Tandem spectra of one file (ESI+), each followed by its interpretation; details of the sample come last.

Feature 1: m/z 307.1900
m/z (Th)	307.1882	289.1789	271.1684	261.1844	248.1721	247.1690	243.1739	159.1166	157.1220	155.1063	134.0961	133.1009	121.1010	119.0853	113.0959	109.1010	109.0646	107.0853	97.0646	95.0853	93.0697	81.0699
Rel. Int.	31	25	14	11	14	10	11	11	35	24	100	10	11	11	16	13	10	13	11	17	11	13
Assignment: The ion is C18H27O4+. Retention time: 488 s.
Fragment ions: 307.1882: precursor | 289.1789: C18H25O3+ loss of H2O | 271.1684: C18H23O2+ loss of 2 H2O | 261.1844: C17H25O2+ loss of CH2O2 | 247.1690: C16H23O2+ loss of C2H4O2 | 243.1739: C17H23O+ loss of CH2O2 + H2O | 157.1220: C9H17O2+ | 155.1063: C9H15O2+ | 119.0853: C9H11+ | 113.0959: C7H13O+ | 109.1010: C8H13+ | 109.0646: C7H9O+ | 107.0853: C8H11+ | 97.0646: C6H9O+ | 95.0853: C7H11+ | 93.0697: C7H9+ | 81.0699: C6H9+

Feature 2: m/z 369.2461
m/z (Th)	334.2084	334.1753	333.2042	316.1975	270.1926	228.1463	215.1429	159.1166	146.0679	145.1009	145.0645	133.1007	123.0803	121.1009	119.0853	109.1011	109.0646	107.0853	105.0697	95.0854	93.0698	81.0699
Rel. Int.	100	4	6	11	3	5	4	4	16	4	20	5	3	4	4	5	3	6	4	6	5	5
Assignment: The ion is C20H34NO5+. The selected precursor is its M+1 isotope peak. Retention time: 458 s.

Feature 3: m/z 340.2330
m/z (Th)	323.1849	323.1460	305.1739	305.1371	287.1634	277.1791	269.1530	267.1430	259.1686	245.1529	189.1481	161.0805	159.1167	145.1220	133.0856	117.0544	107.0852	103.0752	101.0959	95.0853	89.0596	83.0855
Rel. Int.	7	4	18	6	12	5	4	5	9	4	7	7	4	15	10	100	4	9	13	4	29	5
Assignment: Tentatively CCCCOCCOCCOCCOCCOCC(=O)OC (C15H30O7, [M+NH4]+). Retention time: 433 s.
Fragment ions: 267.1430: C11H23O7+ loss of C4H11N | 189.1481: C10H21O3+ | 161.0805: C7H13O4+ | 145.1220: C8H17O2+ | 117.0544: C5H9O3+ | 103.0752: C5H11O2+ | 101.0959: C6H13O+ | 89.0596: C4H9O2+ | 83.0855: C6H11+
Ranked candidates for C15H30O7 [M+NH4]+: CCCCOCCOCCOCCOCCOCC(=O)OC (0.69) | not listed (0.31)

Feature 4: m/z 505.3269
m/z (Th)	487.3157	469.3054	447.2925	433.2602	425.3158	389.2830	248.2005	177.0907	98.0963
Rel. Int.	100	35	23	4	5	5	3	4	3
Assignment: Ion C28H45N2O6+, likely [M+H]+ of C28H44N2O6; structure open. Retention time: 441 s.
Fragment ions: 487.3157: C28H43N2O5+ loss of H2O | 469.3054: C28H41N2O4+ loss of 2 H2O | 425.3158: C27H41N2O2+ loss of CH4O4 | 177.0907: C11H13O2+

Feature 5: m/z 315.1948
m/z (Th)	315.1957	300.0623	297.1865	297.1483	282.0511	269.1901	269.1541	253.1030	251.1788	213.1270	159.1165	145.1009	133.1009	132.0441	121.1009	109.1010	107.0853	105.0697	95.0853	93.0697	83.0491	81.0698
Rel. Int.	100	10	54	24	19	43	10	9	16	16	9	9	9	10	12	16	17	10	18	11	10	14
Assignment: The ion is C20H27O3+. Retention time: 495 s.
Fragment ions: 315.1957: precursor | 269.1901: C19H25O+ loss of CH2O2 | 251.1788: C19H23+ loss of CH2O2 + H2O | 213.1270: C15H17O+ | 109.1010: C8H13+ | 107.0853: C8H11+ | 105.0697: C8H9+ | 95.0853: C7H11+ | 93.0697: C7H9+ | 83.0491: C5H7O+ | 81.0698: C6H9+

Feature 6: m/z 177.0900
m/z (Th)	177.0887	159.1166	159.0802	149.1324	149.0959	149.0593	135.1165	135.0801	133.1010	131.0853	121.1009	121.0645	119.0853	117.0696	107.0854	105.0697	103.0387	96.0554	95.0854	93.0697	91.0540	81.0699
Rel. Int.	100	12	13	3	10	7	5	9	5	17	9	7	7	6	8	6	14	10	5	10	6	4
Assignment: Precursor loses H2O to 159.0802, CO to 149.0959, C2H2O to 135.0801, CH2O2 to 131.0853. Low-mass fragments fit 149.0959 C10H13O+, 135.0801 C9H11O+, 131.0853 C10H11+, 121.0645 C8H9O+, 119.0853 C9H11+, 117.0696 C9H9+, 107.0854 C8H11+, 105.0697 C8H9+, 96.0554 C4H6N3+, 95.0854 C7H11+, 93.0697 C7H9+, 91.0540 C7H7+, 81.0699 C6H9+. Retention time: 418 s.

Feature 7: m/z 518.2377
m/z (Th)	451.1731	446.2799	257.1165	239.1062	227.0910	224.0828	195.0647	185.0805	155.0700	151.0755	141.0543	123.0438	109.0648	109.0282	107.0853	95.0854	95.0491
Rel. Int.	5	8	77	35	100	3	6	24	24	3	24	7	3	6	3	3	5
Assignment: Tentative formulas, best first: C27H36NO9+, score 0.82. The first would be C27H32O9 as [M+NH4]+. Assuming C27H36NO9+: fragment formulas: 451.1731 C26H27O7+, 257.1165 C16H17O3+, 239.1062 C16H15O2+, 227.0910 C11H15O5+, 195.0647 C10H11O4+, 185.0805 C9H13O4+, 155.0700 C8H11O3+, 141.0543 C7H9O3+, 123.0438 C7H7O2+, 109.0282 C6H5O2+, 95.0491 C6H7O+. Retention time: 482 s.

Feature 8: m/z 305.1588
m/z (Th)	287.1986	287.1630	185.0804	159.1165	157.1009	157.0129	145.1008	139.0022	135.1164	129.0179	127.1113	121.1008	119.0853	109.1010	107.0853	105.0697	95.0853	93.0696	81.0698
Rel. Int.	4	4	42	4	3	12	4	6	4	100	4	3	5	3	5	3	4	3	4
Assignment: Tentatively 1,3-Dibutyl citrate, CCCCOC(=O)CC(O)(CC(=O)OCCCC)C(=O)O or a related isomer (C14H24O7, [M+H]+). Class: Carboxylic acids and derivatives. Retention time: 510 s.
Fragment ions: 185.0804: C9H13O4+ | 157.0129: C6H5O5+ | 135.1164: C10H15+ | 129.0179: C5H5O4+ | 119.0853: C9H11+ | 107.0853: C8H11+ | 95.0853: C7H11+ | 81.0698: C6H9+

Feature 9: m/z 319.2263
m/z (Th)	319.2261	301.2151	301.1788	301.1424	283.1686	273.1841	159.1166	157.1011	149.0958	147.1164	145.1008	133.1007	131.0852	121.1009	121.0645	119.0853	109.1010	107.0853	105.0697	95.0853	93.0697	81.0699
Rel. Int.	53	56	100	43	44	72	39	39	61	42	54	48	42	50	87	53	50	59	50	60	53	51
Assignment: The ion is C20H31O3+. Retention time: 511 s.
Fragment ions: 319.2261: precursor | 301.2151: C20H29O2+ loss of H2O | 273.1841: C18H25O2+ loss of C2H6O | 157.1011: C12H13+ | 149.0958: C10H13O+ | 131.0852: C10H11+ | 121.0645: C8H9O+ | 119.0853: C9H11+ | 109.1010: C8H13+ | 107.0853: C8H11+ | 105.0697: C8H9+ | 95.0853: C7H11+ | 93.0697: C7H9+ | 81.0699: C6H9+

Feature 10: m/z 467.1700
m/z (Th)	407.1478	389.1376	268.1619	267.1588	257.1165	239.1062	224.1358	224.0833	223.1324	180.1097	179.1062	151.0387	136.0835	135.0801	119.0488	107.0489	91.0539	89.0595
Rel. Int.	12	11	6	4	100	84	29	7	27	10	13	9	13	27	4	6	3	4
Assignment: Precursor loses C2H4O2 to 407.1478. Low-mass fragments fit 135.0801 C9H11O+, 107.0489 C7H7O+. Retention time: 499 s.

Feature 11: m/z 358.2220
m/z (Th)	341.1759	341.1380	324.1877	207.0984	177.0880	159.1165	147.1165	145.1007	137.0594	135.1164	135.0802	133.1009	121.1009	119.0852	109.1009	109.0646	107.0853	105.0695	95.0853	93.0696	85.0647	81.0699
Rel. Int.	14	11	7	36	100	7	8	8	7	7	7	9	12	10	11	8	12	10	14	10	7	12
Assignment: Low-mass fragments fit 137.0594 C8H9O2+, 135.1164 C10H15+, 135.0802 C9H11O+, 119.0852 C9H11+, 109.1009 C8H13+, 109.0646 C7H9O+, 107.0853 C8H11+, 105.0695 C8H9+, 95.0853 C7H11+, 93.0696 C7H9+, 85.0647 C5H9O+, 81.0699 C6H9+. Retention time: 422 s.

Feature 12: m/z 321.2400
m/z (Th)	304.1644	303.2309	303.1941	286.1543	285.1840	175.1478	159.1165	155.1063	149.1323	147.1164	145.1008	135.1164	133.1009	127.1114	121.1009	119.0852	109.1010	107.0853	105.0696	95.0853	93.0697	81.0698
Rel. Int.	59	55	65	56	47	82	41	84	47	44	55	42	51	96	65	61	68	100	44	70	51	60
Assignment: Low-mass fragments fit 155.1063 C9H15O2+, 127.1114 C8H15O+, 119.0852 C9H11+, 109.1010 C8H13+, 107.0853 C8H11+, 105.0696 C8H9+, 95.0853 C7H11+, 93.0697 C7H9+, 81.0698 C6H9+. Tentative formulas, best first: C18H34NaO3+, score 0.09. Retention time: 493 s.

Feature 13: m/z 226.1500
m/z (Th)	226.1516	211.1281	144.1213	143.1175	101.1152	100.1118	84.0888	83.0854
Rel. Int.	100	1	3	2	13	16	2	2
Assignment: Not annotated. Retention time: 504 s.

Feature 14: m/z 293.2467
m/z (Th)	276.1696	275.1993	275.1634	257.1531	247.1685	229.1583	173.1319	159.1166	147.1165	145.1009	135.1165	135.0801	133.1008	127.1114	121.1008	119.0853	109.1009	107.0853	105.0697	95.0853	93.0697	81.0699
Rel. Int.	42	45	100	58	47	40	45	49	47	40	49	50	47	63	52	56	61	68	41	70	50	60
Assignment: Ion C19H33O2+, likely [M+H]+ of C19H32O2; structure open. Retention time: 484 s.
Fragment ions: 135.1165: C10H15+ | 135.0801: C9H11O+ | 127.1114: C8H15O+ | 119.0853: C9H11+ | 109.1009: C8H13+ | 107.0853: C8H11+ | 105.0697: C8H9+ | 95.0853: C7H11+ | 93.0697: C7H9+ | 81.0699: C6H9+

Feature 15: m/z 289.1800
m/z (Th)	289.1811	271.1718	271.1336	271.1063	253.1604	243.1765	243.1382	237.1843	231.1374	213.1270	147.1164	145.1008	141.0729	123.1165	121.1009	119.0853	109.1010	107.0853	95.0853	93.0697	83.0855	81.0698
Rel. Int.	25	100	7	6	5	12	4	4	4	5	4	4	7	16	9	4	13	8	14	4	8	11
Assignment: The ion is C18H25O3+. Retention time: 454 s.

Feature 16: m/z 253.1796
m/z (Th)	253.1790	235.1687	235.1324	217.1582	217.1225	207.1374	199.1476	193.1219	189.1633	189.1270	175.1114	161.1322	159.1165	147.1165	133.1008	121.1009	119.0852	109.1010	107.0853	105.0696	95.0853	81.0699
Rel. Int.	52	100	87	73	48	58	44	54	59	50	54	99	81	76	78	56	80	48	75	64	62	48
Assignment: Ion C15H25O3+, likely [M+H]+ of C15H24O3; structure open. Retention time: 456 s.
Fragment ions: 253.1790: precursor | 235.1687: C15H23O2+ loss of H2O | 217.1582: C15H21O+ loss of 2 H2O | 207.1374: C13H19O2+ loss of C2H6O | 199.1476: C15H19+ loss of 3 H2O | 193.1219: C12H17O2+ loss of C3H8O | 189.1633: C14H21+ loss of CH2O2 + H2O | 189.1270: C13H17O+ loss of C2H8O2 | 175.1114: C12H15O+ loss of C3H10O2 | 161.1322: C12H17+ loss of C3H8O3 | 119.0852: C9H11+ | 109.1010: C8H13+ | 107.0853: C8H11+ | 105.0696: C8H9+ | 95.0853: C7H11+ | 81.0699: C6H9+

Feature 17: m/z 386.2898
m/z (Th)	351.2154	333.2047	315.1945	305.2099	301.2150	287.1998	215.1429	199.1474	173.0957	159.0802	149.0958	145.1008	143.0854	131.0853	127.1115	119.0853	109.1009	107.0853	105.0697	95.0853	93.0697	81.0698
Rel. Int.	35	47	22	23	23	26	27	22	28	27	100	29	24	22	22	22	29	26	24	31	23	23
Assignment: Ion formula probably C21H40NO5+. Retention time: 498 s.
Fragment ions: 305.2099: C19H29O3+ loss of C2H11NO2 | 301.2150: C20H29O2+ loss of CH11NO3 | 287.1998: C19H27O2+ loss of C2H13NO3 | 199.1474: C15H19+ | 173.0957: C12H13O+ | 159.0802: C11H11O+ | 149.0958: C10H13O+ | 143.0854: C11H11+ | 131.0853: C10H11+ | 127.1115: C8H15O+ | 119.0853: C9H11+ | 109.1009: C8H13+ | 107.0853: C8H11+ | 105.0697: C8H9+ | 95.0853: C7H11+ | 93.0697: C7H9+ | 81.0698: C6H9+
Ranked candidates for C21H36O5 [M+NH4]+: Beta-Cortol, CC12CCC(O)CC1CCC1C2C(O)CC2(C)C1CCC2(O)C(O)CO (0.25) | not listed (0.75)

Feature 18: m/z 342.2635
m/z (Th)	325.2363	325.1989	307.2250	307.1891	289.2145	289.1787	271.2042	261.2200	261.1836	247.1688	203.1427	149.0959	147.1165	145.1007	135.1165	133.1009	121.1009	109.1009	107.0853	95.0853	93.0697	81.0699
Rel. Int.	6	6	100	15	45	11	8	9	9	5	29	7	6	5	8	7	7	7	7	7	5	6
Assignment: Ion C19H36NO4+, likely [M+NH4]+ of C19H32O4; structure open. Retention time: 504 s.

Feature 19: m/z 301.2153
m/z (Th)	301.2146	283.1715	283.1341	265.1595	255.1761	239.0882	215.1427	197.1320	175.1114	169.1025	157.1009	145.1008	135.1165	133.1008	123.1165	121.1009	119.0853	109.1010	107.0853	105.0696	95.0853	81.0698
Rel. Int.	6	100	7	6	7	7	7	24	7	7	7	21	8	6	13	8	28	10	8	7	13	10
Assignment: Ion formula probably C20H29O2+. Retention time: 458 s.
Fragment ions: 301.2146: precursor | 215.1427: C15H19O+ loss of C5H10O | 197.1320: C15H17+ | 175.1114: C12H15O+ | 157.1009: C12H13+ | 135.1165: C10H15+ | 123.1165: C9H15+ | 119.0853: C9H11+ | 109.1010: C8H13+ | 107.0853: C8H11+ | 105.0696: C8H9+ | 95.0853: C7H11+ | 81.0698: C6H9+

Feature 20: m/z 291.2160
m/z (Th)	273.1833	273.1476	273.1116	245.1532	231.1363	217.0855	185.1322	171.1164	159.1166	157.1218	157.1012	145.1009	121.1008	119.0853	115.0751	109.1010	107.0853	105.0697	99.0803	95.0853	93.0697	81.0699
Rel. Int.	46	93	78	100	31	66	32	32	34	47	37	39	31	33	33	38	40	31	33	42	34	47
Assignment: Low-mass fragments fit 157.1218 C9H17O2+, 115.0751 C6H11O2+, 99.0803 C6H11O+, 81.0699 C6H9+. Retention time: 442 s.

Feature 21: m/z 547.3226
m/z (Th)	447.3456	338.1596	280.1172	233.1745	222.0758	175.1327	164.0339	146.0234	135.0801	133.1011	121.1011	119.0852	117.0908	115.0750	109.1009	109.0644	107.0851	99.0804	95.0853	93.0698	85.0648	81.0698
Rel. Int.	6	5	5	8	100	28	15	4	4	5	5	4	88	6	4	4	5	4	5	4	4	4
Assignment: Low-mass fragments fit 117.0908 C6H13O2+, 115.0750 C6H11O2+, 107.0851 C8H11+, 95.0853 C7H11+. Retention time: 492 s.

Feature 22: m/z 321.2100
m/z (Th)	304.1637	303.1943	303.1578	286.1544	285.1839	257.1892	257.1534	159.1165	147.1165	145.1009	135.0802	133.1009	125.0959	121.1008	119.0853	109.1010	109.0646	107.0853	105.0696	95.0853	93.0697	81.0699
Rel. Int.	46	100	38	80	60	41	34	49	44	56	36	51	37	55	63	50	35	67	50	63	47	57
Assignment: Low-mass fragments fit 119.0853 C9H11+, 109.1010 C8H13+, 109.0646 C7H9O+, 107.0853 C8H11+, 105.0696 C8H9+, 95.0853 C7H11+, 93.0697 C7H9+, 81.0699 C6H9+. Retention time: 499 s.
